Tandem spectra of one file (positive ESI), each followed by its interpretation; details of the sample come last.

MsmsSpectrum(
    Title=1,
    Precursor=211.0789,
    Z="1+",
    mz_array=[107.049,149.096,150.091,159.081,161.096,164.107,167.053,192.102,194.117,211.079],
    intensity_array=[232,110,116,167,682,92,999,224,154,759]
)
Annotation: Tentative composition C11H15O2S+. Elutes at 118 s.
Peaks: 107.049: C7H7O+; 149.096: C10H13O+ (CH2OS lost); 159.081: C11H11O+ (H4OS lost); 161.096: C11H13O+ (H2OS lost); 167.053: C9H11OS+ (C2H4O lost); 211.079: C11H15O2S+ precursor
Possible structures for C11H14O2S [M+H]+ (probability): Lopac-T-9567, C=CC(C)=CC1(C)SC(=O)C(C)=C1O (23%); 3-(3-methoxy-4-methylsulfanylphenyl)propanal, COc1cc(CCC=O)ccc1SC (3%); none of these (74%)

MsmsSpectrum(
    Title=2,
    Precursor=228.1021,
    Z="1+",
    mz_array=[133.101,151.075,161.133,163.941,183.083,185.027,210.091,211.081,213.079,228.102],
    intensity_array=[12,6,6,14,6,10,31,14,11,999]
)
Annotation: Ion formula C14H14NO2+; adduct and structure open. Elutes at 118 s.

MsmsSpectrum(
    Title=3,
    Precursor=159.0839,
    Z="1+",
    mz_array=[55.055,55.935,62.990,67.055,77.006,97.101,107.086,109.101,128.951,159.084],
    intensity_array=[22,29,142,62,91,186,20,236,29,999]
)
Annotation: Ion C8H15OS+, likely [M+H]+ of C8H14OS; structure open. Elutes at 119 s.
Peaks: 55.055: C4H7+; 62.990: CH3OS+ (C7H12 lost); 67.055: C5H7+ (C3H8OS lost); 77.006: C2H5OS+ (C6H10 lost); 97.101: C7H13+ (CH2OS lost); 107.086: C8H11+ (H4OS lost); 109.101: C8H13+ (H2OS lost); 159.084: C8H15OS+ precursor
Possible structures for C8H14OS [M+H]+ (probability): 1-oxido-4-propan-2-ylidenethian-1-ium, CC(C)=C1CC[S+]([O-])CC1 (5%); O=S=CCC1CCCCC1 (in silico) (5%); none of these (90%)

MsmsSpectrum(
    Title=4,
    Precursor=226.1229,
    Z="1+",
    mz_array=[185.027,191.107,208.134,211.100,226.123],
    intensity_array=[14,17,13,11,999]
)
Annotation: Tentative composition C15H16NO+. This scan alone may not settle the call. Elutes at 119 s.

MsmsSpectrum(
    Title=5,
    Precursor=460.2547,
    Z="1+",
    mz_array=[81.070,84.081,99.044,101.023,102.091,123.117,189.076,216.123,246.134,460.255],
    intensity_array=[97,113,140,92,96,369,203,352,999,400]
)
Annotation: Ion C22H38NO9+, likely [M+H]+ of C22H37NO9; structure open. Elutes at 120 s.
Peaks: 81.070: C6H9+; 84.081: C5H10N+; 99.044: C5H7O2+; 101.023: C4H5O3+; 102.091: C5H12NO+; 123.117: C9H15+; 189.076: C8H13O5+; 216.123: C10H18NO4+; 246.134: C11H20NO5+; 460.255: C22H38NO9+ precursor
Possible structures for C22H37NO9 [M+H]+ (probability): COC(=O)CCC(=O)OC1CC(C)(C)N(CCOC(=O)CCC(=O)OCCO)C(C)(C)C1 (in silico) (20%); none of these (80%)

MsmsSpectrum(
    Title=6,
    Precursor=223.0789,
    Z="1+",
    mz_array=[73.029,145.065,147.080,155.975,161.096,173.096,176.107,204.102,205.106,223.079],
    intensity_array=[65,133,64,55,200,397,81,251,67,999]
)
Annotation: Tentative composition C12H15O2S+. This scan alone may not settle the call. Elutes at 122 s.
Peaks: 73.029: C3H5O2+; 145.065: C10H9O+ (C2H6OS lost); 147.080: C10H11O+ (C2H4OS lost); 161.096: C11H13O+ (CH2OS lost); 173.096: C12H13O+ (H2OS lost); 223.079: C12H15O2S+ precursor

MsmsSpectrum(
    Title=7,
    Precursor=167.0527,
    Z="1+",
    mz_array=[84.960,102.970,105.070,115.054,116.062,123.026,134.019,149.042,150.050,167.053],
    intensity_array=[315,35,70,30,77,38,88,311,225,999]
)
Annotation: Ion C9H11OS+, likely [M+H]+ of C9H10OS; structure open. This scan alone may not settle the call. Elutes at 123 s.
Peaks: 105.070: C8H9+ (CH2OS lost); 115.054: C9H7+ (H4OS lost); 116.062: C9H8+•; 123.026: C7H7S+ (C2H4O lost); 134.019: C8H6S+•; 149.042: C9H9S+ (H2O lost); 150.050: C9H10S+•; 167.053: C9H11OS+ precursor

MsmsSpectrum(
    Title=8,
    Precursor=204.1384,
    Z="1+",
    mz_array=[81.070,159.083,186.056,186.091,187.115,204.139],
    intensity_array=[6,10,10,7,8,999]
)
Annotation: Tentative composition C13H18NO+. Elutes at 127 s.

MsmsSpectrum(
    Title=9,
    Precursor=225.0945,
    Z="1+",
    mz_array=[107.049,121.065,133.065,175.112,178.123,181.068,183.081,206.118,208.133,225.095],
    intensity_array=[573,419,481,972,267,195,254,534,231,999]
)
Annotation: Tentative composition C12H17O2S+. Elutes at 134 s.
Peaks: 107.049: C7H7O+; 121.065: C8H9O+; 133.065: C9H9O+ (C3H8OS lost); 175.112: C12H15O+ (H2OS lost); 181.068: C10H13OS+ (C2H4O lost); 225.095: C12H17O2S+ precursor

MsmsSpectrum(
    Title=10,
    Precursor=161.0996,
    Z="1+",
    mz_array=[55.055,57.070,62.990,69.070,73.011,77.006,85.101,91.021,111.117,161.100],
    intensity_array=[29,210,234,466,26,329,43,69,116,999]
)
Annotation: Ion C8H17OS+, likely [M+H]+ of C8H16OS; structure open. Elutes at 136 s.
Peaks: 55.055: C4H7+; 57.070: C4H9+; 62.990: CH3OS+ (C7H14 lost); 69.070: C5H9+ (C3H8OS lost); 73.011: C3H5S+ (C5H12O lost); 77.006: C2H5OS+ (C6H12 lost); 85.101: C6H13+ (C2H4OS lost); 91.021: C3H7OS+ (C5H10 lost); 111.117: C8H15+ (H2OS lost); 161.100: C8H17OS+ precursor
Possible structures for C8H16OS [M+H]+ (probability): 1-sulfinyloctane, CCCCCCCC=S=O (22%); 3-butyl-1-oxido-2,3,4,5-tetrahydrothiophen-1-ium, CCCCC1CC[S+]([O-])C1 (4%); 2,4,6-trimethylthiane 1-oxide, CC1CC(C)S(=O)C(C)C1 (4%); none of these (70%)

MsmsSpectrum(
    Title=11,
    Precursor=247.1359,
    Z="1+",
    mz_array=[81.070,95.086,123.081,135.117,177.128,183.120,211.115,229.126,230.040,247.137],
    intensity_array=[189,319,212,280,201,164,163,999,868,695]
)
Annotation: Tentative composition C12H23O3S+. Elutes at 139 s.
Peaks: 81.070: C6H9+; 95.086: C7H11+; 123.081: C8H11O+; 135.117: C10H15+; 177.128: C12H17O+ (H6O2S lost); 183.120: C11H19S+ (CH2O2 + H2O lost); 211.115: C12H19OS+ (2 H2O lost); 229.126: C12H21O2S+ (H2O lost); 247.137: C12H23O3S+ precursor

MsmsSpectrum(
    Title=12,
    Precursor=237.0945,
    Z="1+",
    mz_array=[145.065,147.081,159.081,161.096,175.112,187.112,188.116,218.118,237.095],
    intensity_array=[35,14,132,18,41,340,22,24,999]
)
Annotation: Tentative composition C13H17O2S+. Elutes at 141 s.
Peaks: 145.065: C10H9O+ (C3H8OS lost); 147.081: C10H11O+ (C3H6OS lost); 159.081: C11H11O+ (C2H6OS lost); 161.096: C11H13O+ (C2H4OS lost); 175.112: C12H15O+ (CH2OS lost); 187.112: C13H15O+ (H2OS lost); 237.095: C13H17O2S+ precursor

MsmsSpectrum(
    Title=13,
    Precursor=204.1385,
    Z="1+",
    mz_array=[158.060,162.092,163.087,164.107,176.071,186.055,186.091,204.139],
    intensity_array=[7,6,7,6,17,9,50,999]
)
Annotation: Ion formula C13H18NO+; adduct and structure open. This ion alone may not settle the call. Elutes at 141 s.

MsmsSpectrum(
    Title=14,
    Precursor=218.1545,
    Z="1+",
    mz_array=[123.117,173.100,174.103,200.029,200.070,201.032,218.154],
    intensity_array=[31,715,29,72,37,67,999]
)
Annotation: Tentative composition C14H20NO+. Elutes at 142 s.

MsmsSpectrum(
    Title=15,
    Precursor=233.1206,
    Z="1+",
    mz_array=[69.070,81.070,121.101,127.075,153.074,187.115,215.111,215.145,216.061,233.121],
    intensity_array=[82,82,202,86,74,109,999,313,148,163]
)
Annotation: Tentative composition C11H21O3S+. Elutes at 142 s.
Peaks: 69.070: C5H9+; 81.070: C6H9+; 121.101: C9H13+; 127.075: C7H11O2+; 153.074: C9H13S+ (C2H8O3 lost); 187.115: C10H19OS+ (CH2O2 lost); 215.111: C11H19O2S+ (H2O lost); 233.121: C11H21O3S+ precursor

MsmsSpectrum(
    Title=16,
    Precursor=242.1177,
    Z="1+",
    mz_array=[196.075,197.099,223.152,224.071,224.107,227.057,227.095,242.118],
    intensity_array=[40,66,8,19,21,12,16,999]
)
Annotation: Tentative composition C15H16NO2+. Elutes at 148 s.

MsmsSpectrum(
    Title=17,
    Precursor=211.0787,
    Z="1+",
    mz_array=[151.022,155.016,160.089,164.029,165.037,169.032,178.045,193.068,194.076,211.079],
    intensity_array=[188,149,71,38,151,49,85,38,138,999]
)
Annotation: Ion C11H15O2S+, likely [M+H]+ of C11H14O2S; structure open. Elutes at 152 s.
Peaks: 151.022: C8H7OS+ (C3H8O lost); 155.016: C7H7O2S+ (C4H8 lost); 160.089: C11H12O+•; 164.029: C9H8OS+•; 165.037: C9H9OS+ (C2H6O lost); 169.032: C8H9O2S+ (C3H6 lost); 178.045: C10H10OS+•; 193.068: C11H13OS+ (H2O lost); 194.076: C11H14OS+•; 211.079: C11H15O2S+ precursor

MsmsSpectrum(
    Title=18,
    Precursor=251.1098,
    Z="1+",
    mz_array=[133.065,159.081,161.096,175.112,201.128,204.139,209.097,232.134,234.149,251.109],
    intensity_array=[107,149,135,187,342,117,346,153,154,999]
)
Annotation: No formula scored well. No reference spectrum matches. Elutes at 155 s.

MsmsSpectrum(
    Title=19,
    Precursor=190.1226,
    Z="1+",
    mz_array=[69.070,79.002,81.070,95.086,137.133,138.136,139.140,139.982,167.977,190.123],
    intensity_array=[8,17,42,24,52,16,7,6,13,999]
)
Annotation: Tentative composition C12H16NO+. Elutes at 157 s.

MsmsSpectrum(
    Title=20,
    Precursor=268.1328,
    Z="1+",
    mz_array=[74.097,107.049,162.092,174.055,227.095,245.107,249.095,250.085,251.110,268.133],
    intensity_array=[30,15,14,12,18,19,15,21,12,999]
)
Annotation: Tentative composition C17H18NO2+. This scan alone may not settle the call. Elutes at 157 s.

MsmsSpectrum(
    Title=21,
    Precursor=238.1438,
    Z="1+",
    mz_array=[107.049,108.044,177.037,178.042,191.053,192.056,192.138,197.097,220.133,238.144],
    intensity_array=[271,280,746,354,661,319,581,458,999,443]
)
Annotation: Tentative composition C13H20NO3+. Elutes at 157 s.

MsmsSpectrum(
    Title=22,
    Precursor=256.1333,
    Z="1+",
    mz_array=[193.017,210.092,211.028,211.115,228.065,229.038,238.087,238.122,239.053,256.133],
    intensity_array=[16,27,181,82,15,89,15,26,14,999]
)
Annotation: Tentative composition C16H18NO2+. Elutes at 162 s.

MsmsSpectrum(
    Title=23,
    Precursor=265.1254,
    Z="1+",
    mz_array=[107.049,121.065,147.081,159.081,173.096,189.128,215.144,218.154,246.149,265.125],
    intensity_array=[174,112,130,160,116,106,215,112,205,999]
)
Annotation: Tentative composition C15H21O2S+. Elutes at 162 s.
Peaks: 107.049: C7H7O+; 121.065: C8H9O+; 147.081: C10H11O+; 159.081: C11H11O+; 173.096: C12H13O+ (C3H8OS lost); 189.128: C13H17O+ (C2H4OS lost); 215.144: C15H19O+ (H2OS lost); 265.125: C15H21O2S+ precursor

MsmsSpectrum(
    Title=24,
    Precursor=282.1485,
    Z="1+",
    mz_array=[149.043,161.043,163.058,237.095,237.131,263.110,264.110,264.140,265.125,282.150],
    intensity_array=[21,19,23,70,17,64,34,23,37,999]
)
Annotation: Tentative composition C18H20NO2+. This scan alone may not settle the call. Elutes at 164 s.

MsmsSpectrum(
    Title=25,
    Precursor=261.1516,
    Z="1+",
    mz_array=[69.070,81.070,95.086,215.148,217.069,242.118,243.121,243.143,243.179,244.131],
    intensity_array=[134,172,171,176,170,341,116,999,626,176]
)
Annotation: Fragments with one fitting formula: 95.086 C7H11+, 81.070 C6H9+, 69.070 C5H9+. No formula scored well. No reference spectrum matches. Elutes at 167 s.

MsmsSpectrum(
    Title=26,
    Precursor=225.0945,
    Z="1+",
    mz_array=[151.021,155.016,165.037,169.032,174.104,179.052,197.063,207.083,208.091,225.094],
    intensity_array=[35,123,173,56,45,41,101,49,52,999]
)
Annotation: Ion C12H17O2S+, likely [M+H]+ of C12H16O2S; structure open. Elutes at 168 s.
Peaks: 151.021: C8H7OS+ (C4H10O lost); 155.016: C7H7O2S+ (C5H10 lost); 165.037: C9H9OS+ (C3H8O lost); 169.032: C8H9O2S+ (C4H8 lost); 174.104: C12H14O+•; 179.052: C10H11OS+ (C2H6O lost); 197.063: C10H13O2S+ (C2H4 lost); 207.083: C12H15OS+ (H2O lost); 208.091: C12H16OS+•; 225.094: C12H17O2S+ precursor

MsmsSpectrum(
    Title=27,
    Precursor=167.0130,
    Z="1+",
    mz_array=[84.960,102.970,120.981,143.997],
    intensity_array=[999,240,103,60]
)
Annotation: Likely inorganic or metal-containing ion. Elutes at 171 s.

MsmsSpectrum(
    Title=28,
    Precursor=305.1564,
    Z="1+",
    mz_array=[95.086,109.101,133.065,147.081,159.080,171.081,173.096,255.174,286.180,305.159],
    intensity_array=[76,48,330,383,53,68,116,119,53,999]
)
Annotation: Likely Hexaethylene glycol, OCCOCCOCCOCCOCCOCCO (C12H26O7, [M+Na]+). This ion alone may not settle the call. Elutes at 172 s.
Peaks: 95.086: C7H11+; 109.101: C8H13+; 133.065: C9H9O+; 147.081: C10H11O+; 159.080: C11H11O+; 305.159: C12H26NaO7+ precursor

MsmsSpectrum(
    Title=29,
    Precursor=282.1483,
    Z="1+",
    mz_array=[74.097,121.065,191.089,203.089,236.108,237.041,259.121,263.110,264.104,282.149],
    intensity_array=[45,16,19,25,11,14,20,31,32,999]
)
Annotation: Tentative composition C18H20NO2+. This scan alone may not settle the call. Elutes at 175 s.

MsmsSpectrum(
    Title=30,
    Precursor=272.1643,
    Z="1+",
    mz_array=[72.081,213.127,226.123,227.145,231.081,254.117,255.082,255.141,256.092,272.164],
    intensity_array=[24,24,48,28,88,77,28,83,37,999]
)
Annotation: Ion formula C17H22NO2+; adduct and structure open. This scan alone may not settle the call. Elutes at 176 s.

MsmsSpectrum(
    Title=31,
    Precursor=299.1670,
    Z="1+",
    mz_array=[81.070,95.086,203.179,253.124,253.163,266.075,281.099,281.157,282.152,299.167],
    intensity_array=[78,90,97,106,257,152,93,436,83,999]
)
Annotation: Tentative composition C16H27O3S+. Elutes at 176 s.
Peaks: 81.070: C6H9+; 95.086: C7H11+; 203.179: C15H23+ (CH4O3S lost); 253.163: C15H25OS+ (CH2O2 lost); 281.157: C16H25O2S+ (H2O lost); 299.167: C16H27O3S+ precursor

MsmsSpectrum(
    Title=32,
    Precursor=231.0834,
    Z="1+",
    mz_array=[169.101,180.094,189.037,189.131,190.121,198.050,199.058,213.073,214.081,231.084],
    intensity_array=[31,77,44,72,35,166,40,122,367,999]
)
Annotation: Ion C14H15OS+, likely [M+H]+ of C14H14OS; structure open. Elutes at 179 s.
Peaks: 169.101: C13H13+ (CH2OS lost); 180.094: C14H12+•; 189.037: C11H9OS+ (C3H6 lost); 198.050: C13H10S+•; 199.058: C13H11S+ (CH4O lost); 213.073: C14H13S+ (H2O lost); 214.081: C14H14S+•; 231.084: C14H15OS+ precursor

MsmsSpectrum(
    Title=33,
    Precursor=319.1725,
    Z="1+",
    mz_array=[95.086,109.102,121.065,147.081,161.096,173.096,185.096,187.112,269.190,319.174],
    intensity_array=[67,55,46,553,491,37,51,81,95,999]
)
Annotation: Fragments with one fitting formula: 109.102 C8H13+, 95.086 C7H11+. Tentative formulas, best first: C19H27O2S+ (84% of fragment height). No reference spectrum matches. Elutes at 180 s.

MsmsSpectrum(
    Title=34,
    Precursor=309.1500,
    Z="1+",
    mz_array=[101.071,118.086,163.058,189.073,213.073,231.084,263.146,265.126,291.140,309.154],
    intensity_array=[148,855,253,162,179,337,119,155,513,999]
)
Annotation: Mass differences fit H2O to 291.140. Fragments with one fitting formula: 101.071 C4H9N2O+. No formula scored well. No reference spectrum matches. Elutes at 182 s.

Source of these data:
Source given for the study: environmental samples
Mass spectrometer: Q Exactive
Preparation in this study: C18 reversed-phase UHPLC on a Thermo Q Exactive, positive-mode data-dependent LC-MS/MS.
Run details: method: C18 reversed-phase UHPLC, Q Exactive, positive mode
Project: EMP 500 Metabolomics
